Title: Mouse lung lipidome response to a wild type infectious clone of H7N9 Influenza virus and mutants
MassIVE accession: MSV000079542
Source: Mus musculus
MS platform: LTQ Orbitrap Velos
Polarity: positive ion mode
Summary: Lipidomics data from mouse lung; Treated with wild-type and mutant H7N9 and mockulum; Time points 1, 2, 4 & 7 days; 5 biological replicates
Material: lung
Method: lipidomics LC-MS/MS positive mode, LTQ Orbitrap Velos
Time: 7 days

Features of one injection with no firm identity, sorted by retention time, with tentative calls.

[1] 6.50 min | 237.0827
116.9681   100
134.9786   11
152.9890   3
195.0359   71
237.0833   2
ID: Probably not a sample metabolite as such: calcium adduct ion, CaC8H21O3S+. (p = 0.93)

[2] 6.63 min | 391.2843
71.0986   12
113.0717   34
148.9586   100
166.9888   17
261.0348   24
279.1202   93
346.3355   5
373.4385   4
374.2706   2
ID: Best ion formula, uncertain: C24H39O4+. This scan alone may not settle the call. Much of the strong signal is not assigned to this ion.

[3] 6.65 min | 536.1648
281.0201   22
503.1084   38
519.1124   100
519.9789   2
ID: Reads as siloxane background ion. This scan alone may not settle the call. (p = 0.93)

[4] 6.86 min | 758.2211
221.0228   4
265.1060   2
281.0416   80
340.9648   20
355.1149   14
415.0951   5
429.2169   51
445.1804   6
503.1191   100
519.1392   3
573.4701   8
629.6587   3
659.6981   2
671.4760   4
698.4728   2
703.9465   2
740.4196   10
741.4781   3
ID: Reads as siloxane background ion. This scan alone may not settle the call. (p = 0.93)

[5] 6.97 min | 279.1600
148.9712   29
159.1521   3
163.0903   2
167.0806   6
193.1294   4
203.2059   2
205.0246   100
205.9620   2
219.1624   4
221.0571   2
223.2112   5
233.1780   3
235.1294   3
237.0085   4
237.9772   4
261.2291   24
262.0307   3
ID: Best ion formula, uncertain: C16H23O4+. This scan alone may not settle the call. Much of the strong signal is not assigned to this ion.

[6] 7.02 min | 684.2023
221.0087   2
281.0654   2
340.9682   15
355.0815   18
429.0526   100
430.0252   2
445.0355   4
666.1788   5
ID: Reads as siloxane background ion. This scan alone may not settle the call. (p = 0.93)

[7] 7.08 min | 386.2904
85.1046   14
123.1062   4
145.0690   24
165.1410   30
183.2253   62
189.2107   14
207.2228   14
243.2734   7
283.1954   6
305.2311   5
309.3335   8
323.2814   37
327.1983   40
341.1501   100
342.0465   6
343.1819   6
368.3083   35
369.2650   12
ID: Best ion formula, uncertain: C21H40NO5+. This scan alone may not settle the call. Much of the strong signal is not assigned to this ion.

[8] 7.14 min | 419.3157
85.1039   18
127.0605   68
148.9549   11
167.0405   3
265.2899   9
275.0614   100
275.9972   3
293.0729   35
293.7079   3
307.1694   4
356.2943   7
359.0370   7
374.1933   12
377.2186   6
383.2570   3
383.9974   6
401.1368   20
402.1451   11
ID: Best ion formula, uncertain: C26H43O4+. This scan alone may not settle the call. Much of the strong signal is not assigned to this ion.
